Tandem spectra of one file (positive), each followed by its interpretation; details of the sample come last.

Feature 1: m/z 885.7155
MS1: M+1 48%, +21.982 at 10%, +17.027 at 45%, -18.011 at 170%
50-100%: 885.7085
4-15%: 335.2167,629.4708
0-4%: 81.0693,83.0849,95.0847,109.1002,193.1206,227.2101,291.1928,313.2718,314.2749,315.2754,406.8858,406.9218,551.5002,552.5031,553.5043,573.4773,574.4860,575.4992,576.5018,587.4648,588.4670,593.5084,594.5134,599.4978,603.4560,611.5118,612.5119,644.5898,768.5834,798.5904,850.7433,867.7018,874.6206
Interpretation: By mass alone: 95.0847 C7H11+, 83.0849 C6H11+, 81.0693 C6H9+. Retention 13.5 min. CE 27.

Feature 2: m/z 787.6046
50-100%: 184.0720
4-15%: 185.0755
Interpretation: Composition C44H85NO8P+; not identified further. Likely class: Glycerophospholipids. The selected precursor is its M+1 isotope peak. Retention 13.6 min. CE 27.

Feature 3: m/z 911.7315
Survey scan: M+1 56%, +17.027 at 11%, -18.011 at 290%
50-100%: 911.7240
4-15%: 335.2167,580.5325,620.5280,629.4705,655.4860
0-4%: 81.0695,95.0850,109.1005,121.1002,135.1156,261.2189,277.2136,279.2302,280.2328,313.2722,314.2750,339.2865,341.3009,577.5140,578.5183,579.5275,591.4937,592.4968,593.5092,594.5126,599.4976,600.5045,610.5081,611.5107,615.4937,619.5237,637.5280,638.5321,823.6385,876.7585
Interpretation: Best ion formula, uncertain: C55H100NaO8+. Retention 13.6 min. CE 27.
Peak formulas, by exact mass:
  81.0695 = C6H9+
  95.0850 = C7H11+
  109.1005 = C8H13+
  121.1002 = C9H13+
  135.1156 = C10H15+
  279.2302 = C18H31O2+
  313.2722 = C19H37O3+
  341.3009 = C21H41O3+
  655.4860 = C39H68NaO6+
  823.6385 = C50H88NaO7+
  911.7240 = C55H100NaO8+ precursor

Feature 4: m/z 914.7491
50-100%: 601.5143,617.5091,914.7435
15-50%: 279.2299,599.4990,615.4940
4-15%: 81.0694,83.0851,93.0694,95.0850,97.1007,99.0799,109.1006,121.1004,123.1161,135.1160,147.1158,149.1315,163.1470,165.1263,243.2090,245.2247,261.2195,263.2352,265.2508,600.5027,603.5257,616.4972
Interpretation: Best ion formula, uncertain: C55H102NaO8+. The spectrum may be mixed. Retention 13.5 min. CE 27.

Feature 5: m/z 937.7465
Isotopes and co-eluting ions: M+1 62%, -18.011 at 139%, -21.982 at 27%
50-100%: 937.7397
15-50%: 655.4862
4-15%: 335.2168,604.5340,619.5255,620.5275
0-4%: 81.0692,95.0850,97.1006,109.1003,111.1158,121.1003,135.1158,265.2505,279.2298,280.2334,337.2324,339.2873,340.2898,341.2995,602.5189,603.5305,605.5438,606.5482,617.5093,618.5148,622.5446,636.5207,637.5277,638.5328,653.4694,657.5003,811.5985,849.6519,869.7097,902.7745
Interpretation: Best ion formula, uncertain: C57H102NaO8+. Retention 13.5 min. CE 27.
Peak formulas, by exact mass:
  81.0692 = C6H9+
  95.0850 = C7H11+
  97.1006 = C7H13+
  109.1003 = C8H13+
  111.1158 = C8H15+
  121.1003 = C9H13+
  135.1158 = C10H15+
  653.4694 = C39H66NaO6+
  811.5985 = C48H84NaO8+
  849.6519 = C52H90NaO7+
  869.7097 = C53H98NaO7+
  937.7397 = C57H102NaO8+ precursor

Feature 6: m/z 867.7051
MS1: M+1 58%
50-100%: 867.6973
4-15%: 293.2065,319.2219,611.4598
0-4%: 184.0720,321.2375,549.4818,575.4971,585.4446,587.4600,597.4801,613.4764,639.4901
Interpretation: Best ion formula, uncertain: C53H96NaO7+. Retention 13.5 min. CE 27.
Peak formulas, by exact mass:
  293.2065 = C16H30NaO3+
  319.2219 = C18H32NaO3+
  321.2375 = C18H34NaO3+
  611.4598 = C37H64NaO5+
  639.4901 = C39H68NaO5+
  867.6973 = C53H96NaO7+ precursor

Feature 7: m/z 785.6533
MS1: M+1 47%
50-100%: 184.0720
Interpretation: Probably SM 40:2;O2, C45H89N2O6P, as [M+H]+. Retention 13.5 min. CE 27.
Peak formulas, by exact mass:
  184.0720 = C5H15NO4P+

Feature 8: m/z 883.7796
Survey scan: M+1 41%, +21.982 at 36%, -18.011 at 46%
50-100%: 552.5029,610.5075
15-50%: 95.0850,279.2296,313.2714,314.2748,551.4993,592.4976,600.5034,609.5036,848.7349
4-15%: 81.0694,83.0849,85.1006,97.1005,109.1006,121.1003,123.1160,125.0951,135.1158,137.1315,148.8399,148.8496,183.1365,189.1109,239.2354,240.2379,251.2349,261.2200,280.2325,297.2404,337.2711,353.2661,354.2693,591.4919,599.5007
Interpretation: Best ion formula, uncertain: C53H104NO8+. The selected precursor is its M+1 isotope peak. Retention 13.5 min. CE 27.

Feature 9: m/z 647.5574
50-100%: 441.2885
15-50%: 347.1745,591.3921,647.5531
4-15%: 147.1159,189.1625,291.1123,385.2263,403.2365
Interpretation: Composition C39H76NaO5+; not identified further. Another ion of the same compound would help confirm this. The spectrum may be mixed. Retention 13.5 min. CE 27.

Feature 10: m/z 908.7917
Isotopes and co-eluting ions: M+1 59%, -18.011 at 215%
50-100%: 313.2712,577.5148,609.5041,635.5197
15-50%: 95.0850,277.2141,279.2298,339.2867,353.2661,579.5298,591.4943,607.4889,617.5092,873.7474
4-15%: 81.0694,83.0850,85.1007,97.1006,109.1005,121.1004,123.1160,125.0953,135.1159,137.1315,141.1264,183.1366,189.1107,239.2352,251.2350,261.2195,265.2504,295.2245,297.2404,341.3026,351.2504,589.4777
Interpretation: Best ion formula, uncertain: C55H106NO8+. Retention 13.6 min. CE 27.
Peak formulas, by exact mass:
  81.0694 = C6H9+
  83.0850 = C6H11+
  85.1007 = C6H13+
  95.0850 = C7H11+
  97.1006 = C7H13+
  109.1005 = C8H13+
  121.1004 = C9H13+
  123.1160 = C9H15+
  125.0953 = C8H13O+
  135.1159 = C10H15+
  137.1315 = C10H17+
  141.1264 = C9H17O+
  183.1366 = C11H19O2+
  189.1107 = C9H17O4+
  239.2352 = C16H31O+
  251.2350 = C17H31O+
  261.2195 = C18H29O+
  265.2504 = C18H33O+
  277.2141 = C18H29O2+
  279.2298 = C18H31O2+
  295.2245 = C18H31O3+
  297.2404 = C18H33O3+
  313.2712 = C19H37O3+
  339.2867 = C21H39O3+
  341.3026 = C21H41O3+
  351.2504 = C21H35O4+
  353.2661 = C21H37O4+
  577.5148 = C37H69O4+
  579.5298 = C37H71O4+
  591.4943 = C37H67O5+
  607.4889 = C37H67O6+
  609.5041 = C37H69O6+
  635.5197 = C39H71O6+
  873.7474 = C55H101O7+

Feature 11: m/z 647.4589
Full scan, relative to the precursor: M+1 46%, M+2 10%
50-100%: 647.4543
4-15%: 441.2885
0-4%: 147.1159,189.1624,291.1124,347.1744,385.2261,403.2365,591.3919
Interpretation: Mass differences fit C4H8 to 591.3919. By mass alone: 147.1159 C11H15+. Candidate ion formulas, none certain: C42H64O3P+ 0.33. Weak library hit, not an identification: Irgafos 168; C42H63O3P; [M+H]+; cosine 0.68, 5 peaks. Retention 13.6 min. CE 27.

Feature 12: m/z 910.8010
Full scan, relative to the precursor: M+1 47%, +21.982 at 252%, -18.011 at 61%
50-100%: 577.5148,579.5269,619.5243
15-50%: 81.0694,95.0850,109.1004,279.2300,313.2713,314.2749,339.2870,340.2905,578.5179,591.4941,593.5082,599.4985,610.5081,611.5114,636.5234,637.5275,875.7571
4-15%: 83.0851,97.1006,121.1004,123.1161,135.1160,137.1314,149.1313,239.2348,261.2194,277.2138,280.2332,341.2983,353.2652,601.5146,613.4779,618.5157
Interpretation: Composition C55H106NO8+; not identified further. The selected precursor is its M+2 isotope peak. Retention 13.5 min. CE 27.

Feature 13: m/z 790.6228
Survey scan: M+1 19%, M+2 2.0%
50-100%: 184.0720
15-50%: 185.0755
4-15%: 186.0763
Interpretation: Probably PC 36:1, C44H86NO8P, as [M+H]+. The selected precursor is its M+2 isotope peak. Retention 13.6 min. CE 27.

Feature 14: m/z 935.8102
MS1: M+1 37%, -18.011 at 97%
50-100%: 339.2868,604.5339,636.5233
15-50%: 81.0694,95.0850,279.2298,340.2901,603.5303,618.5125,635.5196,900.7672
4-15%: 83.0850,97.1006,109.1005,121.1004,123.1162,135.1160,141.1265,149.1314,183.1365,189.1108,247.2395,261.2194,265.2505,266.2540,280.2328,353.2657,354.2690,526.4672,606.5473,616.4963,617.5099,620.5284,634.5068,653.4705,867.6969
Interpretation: Best ion formula, uncertain: C57H108NO8+. The selected precursor is its M+1 isotope peak. Retention 13.5 min. CE 27.

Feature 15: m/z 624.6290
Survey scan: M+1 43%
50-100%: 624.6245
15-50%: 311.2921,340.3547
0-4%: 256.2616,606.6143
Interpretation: C40H82NO3+; most likely C40H81NO3 as [M+H]+. No structure assigned. Retention 13.6 min. CE 27.
Structure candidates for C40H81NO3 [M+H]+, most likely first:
  2-[2-hydroxyethyl(octadecyl)amino]ethyl octadecanoate, CCCCCCCCCCCCCCCCCCN(CCO)CCOC(=O)CCCCCCCCCCCCCCCCC: 30%
  none of these: 70%
Peak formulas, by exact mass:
  256.2616 = C16H34NO+
  311.2921 = C20H39O2+
  340.3547 = C22H46NO+
  606.6143 = C40H80NO2+
  624.6245 = C40H82NO3+ precursor

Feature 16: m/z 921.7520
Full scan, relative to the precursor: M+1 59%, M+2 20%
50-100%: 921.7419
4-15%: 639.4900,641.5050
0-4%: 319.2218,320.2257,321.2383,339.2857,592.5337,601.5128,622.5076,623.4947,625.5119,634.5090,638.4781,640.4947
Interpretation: Best ion formula, uncertain: C57H102NaO7+. Retention 13.6 min. CE 27.
Peak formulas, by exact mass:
  319.2218 = C18H32NaO3+
  921.7419 = C57H102NaO7+ precursor

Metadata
Organism or sample type: Helicoverpa armigera
Instrument: Thermo Fusion Tribrid Orbitrap
Run details: time: late response (48 h); material: whole larvae; method: positive mode; medium: artificial diet; treatment: artificial diet (control); sample source: Late
Dataset: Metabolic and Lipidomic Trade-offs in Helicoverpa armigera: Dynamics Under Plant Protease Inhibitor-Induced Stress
